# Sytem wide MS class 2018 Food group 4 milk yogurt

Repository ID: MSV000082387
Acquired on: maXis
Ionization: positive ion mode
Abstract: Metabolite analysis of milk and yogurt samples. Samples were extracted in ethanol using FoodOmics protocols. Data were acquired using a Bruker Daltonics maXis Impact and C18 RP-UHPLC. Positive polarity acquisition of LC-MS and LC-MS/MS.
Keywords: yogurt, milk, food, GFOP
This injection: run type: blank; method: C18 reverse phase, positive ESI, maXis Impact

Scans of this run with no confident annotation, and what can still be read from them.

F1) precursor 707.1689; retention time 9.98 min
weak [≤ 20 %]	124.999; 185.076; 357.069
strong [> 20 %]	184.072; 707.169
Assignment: Reads as siloxane background ion. A better scan would help confirm this.

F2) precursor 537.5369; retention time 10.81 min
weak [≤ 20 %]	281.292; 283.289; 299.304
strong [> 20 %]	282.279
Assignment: [M+H]+ of C34H68N2O2; a weak lead is N-[2-(hexadecanoylamino)ethyl]hexadecanamide, CCCCCCCCCCCCCCCC(=O)NCCNC(=O)CCCCCCCCCCCCCCC or something close to it. Likely class: Fatty Acyls.
Candidates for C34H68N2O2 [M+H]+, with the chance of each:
N-[2-(hexadecanoylamino)ethyl]hexadecanamide, CCCCCCCCCCCCCCCC(=O)NCCNC(=O)CCCCCCCCCCCCCCC 68%
none of these 32%
Peak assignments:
m/z 282.279 C18H36NO+

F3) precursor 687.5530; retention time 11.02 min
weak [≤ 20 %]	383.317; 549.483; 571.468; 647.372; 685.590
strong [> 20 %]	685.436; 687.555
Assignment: The ion is C41H76NaO6+.

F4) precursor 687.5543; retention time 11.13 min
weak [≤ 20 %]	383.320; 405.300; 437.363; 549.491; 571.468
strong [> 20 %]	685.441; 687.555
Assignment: The ion is C41H76NaO6+.

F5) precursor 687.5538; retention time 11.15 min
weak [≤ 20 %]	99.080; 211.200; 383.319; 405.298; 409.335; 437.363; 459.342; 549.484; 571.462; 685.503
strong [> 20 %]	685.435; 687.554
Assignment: The ion is C41H76NaO6+.

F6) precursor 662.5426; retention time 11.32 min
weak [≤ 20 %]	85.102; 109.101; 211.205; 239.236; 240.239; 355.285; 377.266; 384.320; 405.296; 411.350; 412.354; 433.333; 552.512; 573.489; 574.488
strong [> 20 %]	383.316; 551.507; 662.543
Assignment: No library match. No confident formula. Low-mass fragments fit 109.101 C8H13+.

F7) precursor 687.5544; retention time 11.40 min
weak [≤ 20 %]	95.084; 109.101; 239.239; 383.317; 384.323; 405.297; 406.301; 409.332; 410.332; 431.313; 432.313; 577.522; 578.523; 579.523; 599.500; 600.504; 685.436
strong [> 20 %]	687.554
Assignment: The ion is C41H76NaO6+. Likely class: Glycerolipids.
Peak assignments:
m/z 109.101 C8H13+
m/z 383.317 C23H43O4+
m/z 405.297 C23H42NaO4+
m/z 409.332 C25H45O4+
m/z 431.313 C25H44NaO4+
m/z 599.500 C37H68NaO4+ (C4H8O2 lost)
m/z 687.554 precursor

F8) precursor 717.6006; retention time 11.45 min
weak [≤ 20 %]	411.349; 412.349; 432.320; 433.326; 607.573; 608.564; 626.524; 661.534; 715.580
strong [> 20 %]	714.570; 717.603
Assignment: The ion is C43H82NaO6+.

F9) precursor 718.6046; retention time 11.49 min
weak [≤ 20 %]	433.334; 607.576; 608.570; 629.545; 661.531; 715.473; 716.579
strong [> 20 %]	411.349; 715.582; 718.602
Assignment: Ion formula probably C43H82NaO6+. What was isolated is the M+1 isotope of that ion.

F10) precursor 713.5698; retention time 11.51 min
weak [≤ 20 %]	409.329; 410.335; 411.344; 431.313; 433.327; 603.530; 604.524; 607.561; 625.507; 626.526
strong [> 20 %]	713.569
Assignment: C43H78NaO6+; most likely C43H78O6 as [M+Na]+. No structure assigned. Likely class: Glycerolipids. A better scan would help confirm this.
Peak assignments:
m/z 409.329 C23H46NaO4+
m/z 411.344 C23H48NaO4+
m/z 431.313 C25H44NaO4+
m/z 433.327 C25H46NaO4+
m/z 603.530 C37H72NaO4+
m/z 604.524 C42H68O2+•
m/z 713.569 precursor

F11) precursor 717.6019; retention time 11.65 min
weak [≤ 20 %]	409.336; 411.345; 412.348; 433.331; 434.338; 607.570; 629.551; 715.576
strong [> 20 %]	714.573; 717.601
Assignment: The ion is C43H82NaO6+.

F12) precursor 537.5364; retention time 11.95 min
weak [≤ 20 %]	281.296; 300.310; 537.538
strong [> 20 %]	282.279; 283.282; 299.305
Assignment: [M+H]+ of C34H68N2O2; a weak lead is N-[2-(hexadecanoylamino)ethyl]hexadecanamide, CCCCCCCCCCCCCCCC(=O)NCCNC(=O)CCCCCCCCCCCCCCC or something close to it. Likely class: Fatty Acyls.
Candidates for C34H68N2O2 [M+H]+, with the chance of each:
N-[2-(hexadecanoylamino)ethyl]hexadecanamide, CCCCCCCCCCCCCCCC(=O)NCCNC(=O)CCCCCCCCCCCCCCC 68%
none of these 32%
Peak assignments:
m/z 281.296 C18H37N2+
m/z 282.279 C18H36NO+
m/z 299.305 C18H39N2O+
m/z 537.538 precursor
